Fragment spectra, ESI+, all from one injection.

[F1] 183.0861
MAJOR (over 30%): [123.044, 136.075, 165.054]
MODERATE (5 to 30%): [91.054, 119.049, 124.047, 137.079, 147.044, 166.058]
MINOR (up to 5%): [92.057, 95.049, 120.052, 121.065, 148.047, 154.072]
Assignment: Ion formula C6H15O6+; adduct and structure open. This ion alone may not settle the call. Some main peaks are unassigned, so the spectrum may be mixed. It comes off at 21 s.

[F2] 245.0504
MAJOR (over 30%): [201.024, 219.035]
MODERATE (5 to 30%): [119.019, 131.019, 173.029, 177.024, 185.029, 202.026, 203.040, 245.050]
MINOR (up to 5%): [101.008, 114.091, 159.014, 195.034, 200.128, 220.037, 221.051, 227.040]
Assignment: Formula candidates: C10H14ClN2OS+ (score 0.68, explains 61%); C9H14N2O2PS+ (score 0.11, explains 73%). If right, neutral C10H13ClN2OS, [M+H]+. Under C10H14ClN2OS+: peaks explained: 227.040 C10H12ClN2S+, 219.035 C8H12ClN2OS+, 203.040 C8H12ClN2S+, 201.024 C8H10ClN2S+, 177.024 C6H10ClN2S+. Mass differences fit C2H2O to 203.040. It comes off at 23 s.

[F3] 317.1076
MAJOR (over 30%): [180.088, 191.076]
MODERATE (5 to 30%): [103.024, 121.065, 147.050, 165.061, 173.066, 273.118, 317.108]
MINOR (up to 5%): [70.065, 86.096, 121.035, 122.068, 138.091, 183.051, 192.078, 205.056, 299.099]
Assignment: Mass differences fit CO2 to 273.118. It comes off at 26 s.

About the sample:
Source: Homo sapiens
Acquired on: Q Exactive
Study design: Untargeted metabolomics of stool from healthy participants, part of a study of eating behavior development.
Material: stool
Clinical group: healthy
Extract: ethanol-water (9:1)
Method: C18 RP-UHPLC, Q Exactive, positive mode
Title: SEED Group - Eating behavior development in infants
